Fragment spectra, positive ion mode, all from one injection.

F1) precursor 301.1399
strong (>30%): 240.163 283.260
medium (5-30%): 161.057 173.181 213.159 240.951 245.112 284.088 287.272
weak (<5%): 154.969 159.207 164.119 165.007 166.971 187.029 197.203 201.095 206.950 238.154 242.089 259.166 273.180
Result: The ion is C16H22NaO4+. Another ion of the same compound would help confirm this. Observed at 915 s.

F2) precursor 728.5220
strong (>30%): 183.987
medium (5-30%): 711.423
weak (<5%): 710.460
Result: Best ion formula, uncertain: C40H75NO8P+. This scan alone may not settle the call. Observed at 918 s.

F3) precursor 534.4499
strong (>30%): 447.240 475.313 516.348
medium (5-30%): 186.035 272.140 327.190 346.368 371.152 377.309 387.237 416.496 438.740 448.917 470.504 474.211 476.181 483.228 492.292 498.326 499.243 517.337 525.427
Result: Best ion formula, uncertain: C33H60NO4+. This scan alone may not settle the call. Much of the strong signal is not assigned to this ion. Observed at 922 s.

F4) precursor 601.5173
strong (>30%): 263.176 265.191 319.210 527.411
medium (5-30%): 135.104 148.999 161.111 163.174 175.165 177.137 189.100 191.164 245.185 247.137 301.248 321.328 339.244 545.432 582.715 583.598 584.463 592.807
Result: The ion is C39H69O4+. This scan alone may not settle the call. Much of the strong signal is not assigned to this ion. Observed at 924 s.

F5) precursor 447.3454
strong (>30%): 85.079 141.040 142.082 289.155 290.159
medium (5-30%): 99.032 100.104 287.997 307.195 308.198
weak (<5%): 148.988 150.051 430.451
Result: The ion is C28H47O4+. This scan alone may not settle the call. Much of the strong signal is not assigned to this ion. Observed at 931 s.

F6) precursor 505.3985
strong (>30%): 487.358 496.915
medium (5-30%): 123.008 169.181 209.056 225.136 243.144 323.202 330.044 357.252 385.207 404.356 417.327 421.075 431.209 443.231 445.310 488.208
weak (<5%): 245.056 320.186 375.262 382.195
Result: Best ion formula, uncertain: C30H53N2O4+. This scan alone may not settle the call. Much of the strong signal is not assigned to this ion. Observed at 932 s.

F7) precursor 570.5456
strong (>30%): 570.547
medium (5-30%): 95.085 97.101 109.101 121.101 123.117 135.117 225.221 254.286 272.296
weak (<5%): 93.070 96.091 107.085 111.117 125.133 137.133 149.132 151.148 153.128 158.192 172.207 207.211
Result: Small ions: 153.128 C10H17O+, 151.148 C11H19+, 149.132 C11H17+, 137.133 C10H17+, 135.117 C10H15+, 125.133 C9H17+, 123.117 C9H15+, 121.101 C9H13+, 111.117 C8H15+, 109.101 C8H13+, 107.085 C8H11+, 97.101 C7H13+, 95.085 C7H11+, 93.070 C7H9+. Observed at 933 s.

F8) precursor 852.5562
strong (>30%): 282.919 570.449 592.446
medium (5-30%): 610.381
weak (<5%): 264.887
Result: Best ion formula, uncertain: C43H83NO13P+. Another ion of the same compound would help confirm this. Much of the strong signal is not assigned to this ion. Observed at 934 s.

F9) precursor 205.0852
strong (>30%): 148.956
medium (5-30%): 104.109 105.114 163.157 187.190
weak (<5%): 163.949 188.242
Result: Best ion formula, uncertain: C12H13O3+. This scan alone may not settle the call. Much of the strong signal is not assigned to this ion. Observed at 935 s.

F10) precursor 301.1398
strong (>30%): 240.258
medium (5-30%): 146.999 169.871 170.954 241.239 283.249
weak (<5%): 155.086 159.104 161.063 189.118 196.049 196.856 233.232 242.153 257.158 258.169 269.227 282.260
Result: Best ion formula, uncertain: C16H22NaO4+. This scan alone may not settle the call. Observed at 937 s.

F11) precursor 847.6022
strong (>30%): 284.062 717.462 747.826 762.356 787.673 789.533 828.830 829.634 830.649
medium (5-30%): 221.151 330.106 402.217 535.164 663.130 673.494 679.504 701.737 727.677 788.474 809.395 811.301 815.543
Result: Best ion formula, uncertain: C48H83N2O10+. This scan alone may not settle the call. Much of the strong signal is not assigned to this ion. Observed at 939 s.

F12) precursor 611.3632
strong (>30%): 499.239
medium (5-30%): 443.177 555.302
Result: Best ion formula, uncertain: C40H52O3P+. Likely class: Benzene and substituted derivatives. (p = 0.66). Observed at 946 s.
Peaks: 555.302 = C36H44O3P+ (loss of C4H8); 499.239 = C32H36O3P+; 443.177 = C28H28O3P+
Ranked candidates for C40H51O3P [M+H]+: CC(C)(C)c1ccc(OP(Oc2ccc(-c3ccccc3)cc2)Oc2ccc(C(C)(C)C)cc2C(C)(C)C)c(C(C)(C)C)c1 (in silico), p=0.10; something else, p=0.90

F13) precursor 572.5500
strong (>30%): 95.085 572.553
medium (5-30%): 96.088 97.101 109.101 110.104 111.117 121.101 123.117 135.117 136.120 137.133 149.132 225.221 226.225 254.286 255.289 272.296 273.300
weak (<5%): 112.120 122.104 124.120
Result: Small ions: 149.132 C11H17+, 137.133 C10H17+, 135.117 C10H15+, 123.117 C9H15+, 121.101 C9H13+, 111.117 C8H15+, 109.101 C8H13+, 97.101 C7H13+, 95.085 C7H11+. Observed at 958 s.

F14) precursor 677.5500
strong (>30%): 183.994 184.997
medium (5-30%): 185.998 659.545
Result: Likely inorganic or metal-containing ion. This scan alone may not settle the call. (p = 0.78). Observed at 964 s.

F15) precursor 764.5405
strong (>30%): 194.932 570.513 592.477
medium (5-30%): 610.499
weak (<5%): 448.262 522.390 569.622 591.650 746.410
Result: Best ion formula, uncertain: C40H79NO10P+. Likely class: Glycerophospholipids. This scan alone may not settle the call. (p = 0.71). Observed at 965 s.
Peaks: 194.932 = C3O8P+

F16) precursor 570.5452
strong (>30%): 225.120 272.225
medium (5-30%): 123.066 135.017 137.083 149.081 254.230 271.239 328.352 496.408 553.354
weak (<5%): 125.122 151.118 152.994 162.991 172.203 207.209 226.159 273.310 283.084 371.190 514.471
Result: Small ions: 149.081 C6H13O4+, 123.066 C5H7N4+. Observed at 967 s.

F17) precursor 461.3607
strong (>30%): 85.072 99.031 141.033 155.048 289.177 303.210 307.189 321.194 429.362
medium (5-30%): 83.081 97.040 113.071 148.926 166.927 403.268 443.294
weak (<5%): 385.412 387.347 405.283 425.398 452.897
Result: Best ion formula, uncertain: C29H49O4+. This scan alone may not settle the call. Observed at 967 s.

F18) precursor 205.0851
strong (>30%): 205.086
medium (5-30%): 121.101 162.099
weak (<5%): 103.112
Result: Best ion formula, uncertain: C12H13O3+. This scan alone may not settle the call. Observed at 967 s.

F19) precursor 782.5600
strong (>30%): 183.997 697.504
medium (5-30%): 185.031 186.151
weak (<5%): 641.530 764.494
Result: Best ion formula, uncertain: C44H79NO8P+. The selected precursor is its M+2 isotope peak. Observed at 969 s.

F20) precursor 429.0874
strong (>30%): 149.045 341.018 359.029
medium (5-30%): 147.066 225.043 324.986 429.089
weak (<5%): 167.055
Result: Likely siloxane background ion. (p = 0.95). Observed at 973 s.

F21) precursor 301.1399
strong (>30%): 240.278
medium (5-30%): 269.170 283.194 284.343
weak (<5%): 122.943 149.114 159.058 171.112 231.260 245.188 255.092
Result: The ion is C16H22NaO4+. Another ion of the same compound would help confirm this. Observed at 980 s.

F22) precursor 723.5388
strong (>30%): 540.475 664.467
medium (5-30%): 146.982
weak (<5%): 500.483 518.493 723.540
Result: A weak lead: SM 34:2;O2, C39H77N2O6P, [M+Na]+. (p = 0.55). Observed at 984 s.
Peaks: 723.540 = precursor; 664.467 = C36H68NNaO6P+ (loss of C3H9N); 540.475 = C34H63NNaO2+; 146.982 = C2H5NaO4P+

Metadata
Organism or sample type: Homo sapiens
MS platform: LTQ Velos ETD
Study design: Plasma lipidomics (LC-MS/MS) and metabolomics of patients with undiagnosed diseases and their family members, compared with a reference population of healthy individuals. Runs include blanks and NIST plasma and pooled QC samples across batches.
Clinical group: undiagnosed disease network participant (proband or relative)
Method: LC-MS/MS lipidomics, positive mode
Material: blood plasma
Project: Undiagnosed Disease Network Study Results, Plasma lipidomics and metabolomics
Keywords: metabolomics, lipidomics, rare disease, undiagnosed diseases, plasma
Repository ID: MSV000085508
